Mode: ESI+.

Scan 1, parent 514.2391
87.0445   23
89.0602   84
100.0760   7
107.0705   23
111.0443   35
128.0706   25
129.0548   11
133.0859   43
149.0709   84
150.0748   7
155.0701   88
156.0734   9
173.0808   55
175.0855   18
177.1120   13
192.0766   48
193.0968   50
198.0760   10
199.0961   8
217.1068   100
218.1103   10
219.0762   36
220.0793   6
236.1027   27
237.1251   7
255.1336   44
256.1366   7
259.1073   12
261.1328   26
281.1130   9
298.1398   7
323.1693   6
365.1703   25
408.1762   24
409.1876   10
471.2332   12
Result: Likely formula C23H35N3O10 ([M+H]+, ion C23H36N3O10+). Eluted at 3.4 min.
Peak formulas, by exact mass: 87.0445: C4H7O2+ | 89.0602: C4H9O2+ | 100.0760: C5H10NO+ | 107.0705: C4H11O3+ | 111.0443: C6H7O2+ | 128.0706: C6H10NO2+ | 129.0548: C6H9O3+ | 149.0709: C8H9N2O+ | 173.0808: C8H13O4+ | 177.1120: C8H17O4+ | 192.0766: C9H10N3O2+ | 193.0968: C10H13N2O2+ | 198.0760: C9H12NO4+ | 199.0961: C10H15O4+ | 217.1068: C10H17O5+ | 219.0762: C11H11N2O3+ | 236.1027: C11H14N3O3+ | 237.1251: C12H17N2O3+ | 255.1336: C12H19N2O4+ | 259.1073: C14H15N2O3+ | 281.1130: C13H17N2O5+ | 298.1398: C13H20N3O5+ | 365.1703: C18H25N2O6+ | 408.1762: C19H26N3O7+ | 409.1876: C21H29O8+ | 471.2332: C22H35N2O9+ (HNCO lost)

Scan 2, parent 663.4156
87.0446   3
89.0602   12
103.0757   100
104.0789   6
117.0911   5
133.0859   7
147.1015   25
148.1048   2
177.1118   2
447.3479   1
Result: Tentatively COCCOCCOCCOCCOCCOCCOCCOCCOCCOCCOCCOCCOCCOCCOC (C30H62O15, [M+H]+). Eluted at 3.4 min.
Possible structures for C30H62O15 [M+H]+ (probability): COCCOCCOCCOCCOCCOCCOCCOCCOCCOCCOCCOCCOCCOCCOC 61% | other 39%
Peak formulas, by exact mass: 89.0602: C4H9O2+ | 103.0757: C5H11O2+ | 117.0911: C6H13O2+ | 147.1015: C7H15O3+

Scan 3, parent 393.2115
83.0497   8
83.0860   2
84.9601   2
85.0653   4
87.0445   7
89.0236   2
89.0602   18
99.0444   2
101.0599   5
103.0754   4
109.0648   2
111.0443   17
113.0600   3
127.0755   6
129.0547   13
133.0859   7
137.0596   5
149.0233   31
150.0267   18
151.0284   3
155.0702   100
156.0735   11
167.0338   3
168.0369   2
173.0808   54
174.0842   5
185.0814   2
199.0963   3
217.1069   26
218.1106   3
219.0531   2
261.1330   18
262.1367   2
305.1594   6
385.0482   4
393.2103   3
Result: Likely formula C18H32O9 ([M+H]+, ion C18H33O9+). Eluted at 3.4 min.
Peak formulas, by exact mass: 83.0497: C5H7O+ | 87.0445: C4H7O2+ | 89.0602: C4H9O2+ | 101.0599: C5H9O2+ | 111.0443: C6H7O2+ | 127.0755: C7H11O2+ | 129.0547: C6H9O3+ | 137.0596: C8H9O2+ | 149.0233: C8H5O3+ | 173.0808: C8H13O4+ | 217.1069: C10H17O5+ | 261.1330: C12H21O6+ | 305.1594: C14H25O7+ (C4H8O2 lost) | 393.2103: C18H33O9+ (precursor)

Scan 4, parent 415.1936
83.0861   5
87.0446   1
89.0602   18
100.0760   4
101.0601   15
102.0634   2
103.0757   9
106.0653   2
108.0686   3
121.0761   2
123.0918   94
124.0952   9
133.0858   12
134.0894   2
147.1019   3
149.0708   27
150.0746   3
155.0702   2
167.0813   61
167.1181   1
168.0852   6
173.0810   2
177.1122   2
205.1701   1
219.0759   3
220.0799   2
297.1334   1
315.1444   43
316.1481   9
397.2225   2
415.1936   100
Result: Ion formula C18H32NaO9+; adduct and structure open. Another ion of the same compound would help confirm this. Eluted at 3.4 min.

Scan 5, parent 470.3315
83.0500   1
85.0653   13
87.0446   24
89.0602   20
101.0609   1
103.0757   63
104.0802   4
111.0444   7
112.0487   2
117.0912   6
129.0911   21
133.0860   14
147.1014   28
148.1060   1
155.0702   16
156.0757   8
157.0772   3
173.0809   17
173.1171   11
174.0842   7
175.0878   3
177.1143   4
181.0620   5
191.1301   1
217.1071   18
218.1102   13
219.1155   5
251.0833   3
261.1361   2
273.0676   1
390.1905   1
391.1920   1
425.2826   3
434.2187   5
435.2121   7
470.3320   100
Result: Ion formula probably C22H48NO9+. Another ion of the same compound would help confirm this. Eluted at 3.4 min.
Peak formulas, by exact mass: 85.0653: C5H9O+ | 87.0446: C4H7O2+ | 89.0602: C4H9O2+ | 103.0757: C5H11O2+ | 111.0444: C6H7O2+ | 117.0912: C6H13O2+ | 129.0911: C7H13O2+ | 147.1014: C7H15O3+ | 173.0809: C8H13O4+ | 173.1171: C9H17O3+ | 217.1071: C10H17O5+ | 470.3320: C22H48NO9+ (precursor)

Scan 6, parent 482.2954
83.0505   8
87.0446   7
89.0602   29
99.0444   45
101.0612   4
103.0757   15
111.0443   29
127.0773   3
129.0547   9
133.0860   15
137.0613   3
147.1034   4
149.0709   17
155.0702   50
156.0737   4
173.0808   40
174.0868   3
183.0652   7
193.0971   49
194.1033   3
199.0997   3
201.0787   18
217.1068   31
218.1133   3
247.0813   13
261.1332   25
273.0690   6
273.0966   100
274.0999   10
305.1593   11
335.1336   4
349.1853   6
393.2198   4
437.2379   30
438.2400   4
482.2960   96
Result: Ion formula probably C22H44NO10+. Eluted at 3.4 min.
Peak formulas, by exact mass: 87.0446: C4H7O2+ | 89.0602: C4H9O2+ | 99.0444: C5H7O2+ | 103.0757: C5H11O2+ | 111.0443: C6H7O2+ | 129.0547: C6H9O3+ | 173.0808: C8H13O4+ | 183.0652: C9H11O4+ | 201.0787: C12H11NO2+• | 217.1068: C10H17O5+ | 247.0813: C10H15O7+ | 261.1332: C12H21O6+ | 305.1593: C14H25O7+ | 349.1853: C16H29O8+ | 437.2379: C20H37O10+ (C2H7N lost) | 482.2960: C22H44NO10+ (precursor)

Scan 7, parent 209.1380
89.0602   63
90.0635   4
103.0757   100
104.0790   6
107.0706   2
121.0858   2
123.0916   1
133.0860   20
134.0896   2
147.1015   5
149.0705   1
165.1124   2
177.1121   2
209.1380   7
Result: Tentatively COCCOCCOCCOCCO or a related isomer (C9H20O5, [M+H]+). Class: Organooxygen compounds. Eluted at 3.4 min.
Possible structures for C9H20O5 [M+H]+ (probability): COCCOCCOCCOCCO 50% | other 50%
Peak formulas, by exact mass: 89.0602: C4H9O2+ | 103.0757: C5H11O2+ | 147.1015: C7H15O3+ (C2H6O2 lost) | 209.1380: C9H21O5+ (precursor)

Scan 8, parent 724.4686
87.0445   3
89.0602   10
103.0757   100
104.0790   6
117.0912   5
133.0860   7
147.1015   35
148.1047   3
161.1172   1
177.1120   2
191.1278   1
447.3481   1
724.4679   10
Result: Tentatively COCCOCCOCCOCCOCCOCCOCCOCCOCCOCCOCCOCCOCCOCCOCCOC (C32H66O16, [M+NH4]+). Class: Organooxygen compounds. Eluted at 3.4 min.
Possible structures for C32H66O16 [M+NH4]+ (probability): COCCOCCOCCOCCOCCOCCOCCOCCOCCOCCOCCOCCOCCOCCOCCOC 67% | other 33%
Peak formulas, by exact mass: 89.0602: C4H9O2+ | 103.0757: C5H11O2+ | 117.0912: C6H13O2+ | 147.1015: C7H15O3+ | 724.4679: C32H70NO16+ (precursor)

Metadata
Species: Homo sapiens
MS platform: Q Exactive
Study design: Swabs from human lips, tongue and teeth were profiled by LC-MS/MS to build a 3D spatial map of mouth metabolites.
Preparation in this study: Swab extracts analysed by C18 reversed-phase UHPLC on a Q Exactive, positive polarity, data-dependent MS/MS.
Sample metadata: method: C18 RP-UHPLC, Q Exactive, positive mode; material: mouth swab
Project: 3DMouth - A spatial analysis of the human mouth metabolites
Tags: Human, Swab, Mouth, Teeth
